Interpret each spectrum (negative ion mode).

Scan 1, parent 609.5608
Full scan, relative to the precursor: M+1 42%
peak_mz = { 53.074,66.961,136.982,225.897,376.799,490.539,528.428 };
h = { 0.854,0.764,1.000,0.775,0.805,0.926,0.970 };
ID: Likely inorganic or metal-containing ion. (p = 0.65). Retention 22.1 min. CE 30.

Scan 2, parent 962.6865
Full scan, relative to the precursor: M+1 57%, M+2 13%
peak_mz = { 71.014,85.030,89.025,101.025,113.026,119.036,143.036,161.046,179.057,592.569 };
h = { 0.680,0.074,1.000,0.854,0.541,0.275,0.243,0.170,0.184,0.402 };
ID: Fragments with one fitting formula: 89.025 C3H5O3-, 85.030 C4H5O2-, 71.014 C3H3O2-. Often a marker: 89.025 (lactate); isomers are possible. Formula: undetermined. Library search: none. Retention 22.1 min. CE 30.

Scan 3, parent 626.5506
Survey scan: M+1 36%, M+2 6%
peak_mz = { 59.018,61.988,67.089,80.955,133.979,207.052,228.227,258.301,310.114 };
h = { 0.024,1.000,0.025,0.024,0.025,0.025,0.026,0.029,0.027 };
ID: Formula candidates: C41H72NO3- 0.54. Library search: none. Retention 22.1 min. CE 30.

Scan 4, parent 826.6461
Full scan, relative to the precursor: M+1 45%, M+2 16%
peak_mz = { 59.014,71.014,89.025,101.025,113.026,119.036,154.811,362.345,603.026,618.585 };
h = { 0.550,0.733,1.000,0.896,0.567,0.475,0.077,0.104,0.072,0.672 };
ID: Fragments with one fitting formula: 89.025 C3H5O3-, 71.014 C3H3O2-, 59.014 C2H3O2-. Often a marker: 89.025 (lactate); isomers are possible. Formula: undetermined. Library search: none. Retention 22.1 min. CE 30.

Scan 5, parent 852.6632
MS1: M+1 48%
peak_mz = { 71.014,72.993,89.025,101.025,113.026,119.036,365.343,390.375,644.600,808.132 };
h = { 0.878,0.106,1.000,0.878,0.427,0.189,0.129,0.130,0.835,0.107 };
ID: Fragments with one fitting formula: 89.025 C3H5O3-, 72.993 C2HO3-, 71.014 C3H3O2-. Often a marker: 89.025 (lactate); isomers are possible. Formula: undetermined. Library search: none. Retention 22.1 min. CE 30.

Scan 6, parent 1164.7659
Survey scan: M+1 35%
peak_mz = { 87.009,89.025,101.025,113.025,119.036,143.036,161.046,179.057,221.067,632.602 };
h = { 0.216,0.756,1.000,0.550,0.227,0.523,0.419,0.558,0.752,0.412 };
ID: Fragments with one fitting formula: 89.025 C3H5O3-, 87.009 C3H3O3-. Often a marker: 89.025 (lactate); isomers are possible. Formula: undetermined. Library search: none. Retention 22.3 min. CE 30.

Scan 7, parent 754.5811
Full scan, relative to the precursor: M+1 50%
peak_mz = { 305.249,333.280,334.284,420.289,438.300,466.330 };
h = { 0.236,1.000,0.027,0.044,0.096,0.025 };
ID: A weak lead: PE O-38:3, C43H82NO7P, [M-H]-. (p = 0.56). Retention 22.4 min. CE 30.
Fragment ions: 305.249 C20H33O2- | 333.280 C22H37O2- | 420.289 C21H43NO5P- | 438.300 C21H45NO6P-

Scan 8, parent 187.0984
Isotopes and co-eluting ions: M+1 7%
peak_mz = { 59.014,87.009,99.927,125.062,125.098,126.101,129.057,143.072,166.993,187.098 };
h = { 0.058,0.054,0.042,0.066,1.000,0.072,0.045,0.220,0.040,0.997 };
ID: Best ion formula, uncertain: C9H15O4-. The call may need more than this one scan. (p = 0.71). Retention 22.4 min. CE 30.
Fragment ions: 59.014 C2H3O2- | 87.009 C3H3O3- | 125.062 C7H9O2- loss of C2H6O2 | 125.098 C8H13O- loss of CH2O3 | 143.072 C7H11O3- loss of C2H4O | 187.098 C9H15O4- (precursor)

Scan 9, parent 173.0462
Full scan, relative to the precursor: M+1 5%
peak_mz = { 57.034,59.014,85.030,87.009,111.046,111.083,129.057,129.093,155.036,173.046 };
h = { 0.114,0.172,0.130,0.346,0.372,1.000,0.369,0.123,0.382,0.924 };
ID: The ion is C7H9O5-. (p = 0.91). Retention 22.4 min. CE 30.
Fragment ions: 57.034 C3H5O- | 59.014 C2H3O2- | 85.030 C4H5O2- loss of C3H4O3 | 87.009 C3H3O3- loss of C4H6O2 | 111.046 C6H7O2- loss of CH2O3 | 129.057 C6H9O3- loss of CO2 | 155.036 C7H7O4- loss of H2O | 173.046 C7H9O5- (precursor)

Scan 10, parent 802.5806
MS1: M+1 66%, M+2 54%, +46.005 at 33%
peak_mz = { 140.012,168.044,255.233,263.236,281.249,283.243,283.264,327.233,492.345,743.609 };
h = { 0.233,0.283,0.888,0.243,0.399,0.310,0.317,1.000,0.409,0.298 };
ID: Ion C47H81NO7P-, likely [M-H]- of C47H82NO7P; structure open. A better scan would help confirm this. (p = 0.86). Retention 22.4 min. CE 30.
Fragment ions: 140.012 C2H7NO4P- | 168.044 C4H11NO4P- | 255.233 C16H31O2- | 281.249 C18H33O2- | 283.243 C21H31- | 283.264 C18H35O2- | 327.233 C22H31O2- | 492.345 C25H51NO6P-

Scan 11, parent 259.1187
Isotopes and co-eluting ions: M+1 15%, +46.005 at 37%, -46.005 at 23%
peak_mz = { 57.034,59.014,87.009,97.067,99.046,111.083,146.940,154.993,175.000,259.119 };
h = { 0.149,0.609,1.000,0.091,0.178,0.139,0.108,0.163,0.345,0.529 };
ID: Best ion formula, uncertain: C12H19O6-. (p = 0.82). Retention 22.5 min. CE 30.
Fragment ions: 57.034 C3H5O- | 59.014 C2H3O2- | 87.009 C3H3O3- | 97.067 C6H9O- | 111.083 C7H11O- | 259.119 C12H19O6- (precursor)

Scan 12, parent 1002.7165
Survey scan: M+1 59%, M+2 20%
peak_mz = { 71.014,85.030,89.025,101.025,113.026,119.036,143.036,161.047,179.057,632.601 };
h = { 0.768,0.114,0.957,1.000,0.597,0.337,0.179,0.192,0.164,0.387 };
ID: Fragments with one fitting formula: 89.025 C3H5O3-, 85.030 C4H5O2-, 71.014 C3H3O2-. Often a marker: 89.025 (lactate); isomers are possible. Formula: undetermined. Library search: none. Retention 22.5 min. CE 30.

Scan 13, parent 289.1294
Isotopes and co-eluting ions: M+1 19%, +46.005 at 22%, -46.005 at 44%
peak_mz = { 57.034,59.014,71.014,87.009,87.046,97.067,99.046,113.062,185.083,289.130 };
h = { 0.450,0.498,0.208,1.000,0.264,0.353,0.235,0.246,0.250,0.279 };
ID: Best ion formula, uncertain: C13H21O7-. (p = 0.72). Retention 22.5 min. CE 30.
Fragment ions: 57.034 C3H5O- | 59.014 C2H3O2- | 71.014 C3H3O2- | 87.009 C3H3O3- | 87.046 C4H7O2- | 99.046 C5H7O2- | 113.062 C6H9O2- | 185.083 C9H13O4- | 289.130 C13H21O7- (precursor)

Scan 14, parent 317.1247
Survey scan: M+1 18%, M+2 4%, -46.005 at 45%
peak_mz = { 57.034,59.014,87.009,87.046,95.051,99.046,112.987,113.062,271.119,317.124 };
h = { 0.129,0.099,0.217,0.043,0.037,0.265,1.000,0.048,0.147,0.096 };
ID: The ion is C14H21O8-. A better scan would help confirm this. Retention 22.6 min. CE 30.

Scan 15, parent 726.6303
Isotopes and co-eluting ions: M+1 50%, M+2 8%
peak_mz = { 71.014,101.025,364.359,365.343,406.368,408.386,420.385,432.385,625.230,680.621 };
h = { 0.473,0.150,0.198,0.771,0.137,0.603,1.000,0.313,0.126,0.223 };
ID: Fragments with one fitting formula: 71.014 C3H3O2-. Formula: undetermined. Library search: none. Retention 22.6 min. CE 30.

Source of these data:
Organism or sample type: Homo sapiens
Instrument: Thermo Q Exactive Orbitrap
Strain: MiaPaCa-2
Extract: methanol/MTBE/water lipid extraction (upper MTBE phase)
Material: pancreatic cancer cells
Sample: chromatography: Reversed phase; Cadenza CD-C18 HPLC column (3.0 μm) 2.0 mm i.d. x 150 mm length (Imtakt, CD025)
Study: The effects of cystine limitation stress adaptation (CLSA) to lipidomics changes in pancreatic cancer cells
